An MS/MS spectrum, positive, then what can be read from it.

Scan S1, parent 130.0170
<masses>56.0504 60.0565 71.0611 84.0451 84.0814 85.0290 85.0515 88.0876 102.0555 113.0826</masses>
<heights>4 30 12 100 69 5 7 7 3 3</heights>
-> Formula: undetermined. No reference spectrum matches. Retention 16 s.

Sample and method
Species: Homo sapiens
Instrument: Q Exactive
Extract: methanol-water (4:1)
Clinical group: healthy
Material: blood plasma
Method: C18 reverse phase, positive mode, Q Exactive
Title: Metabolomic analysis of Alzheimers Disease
Keywords: Alzheimer's, Plasma, CSF
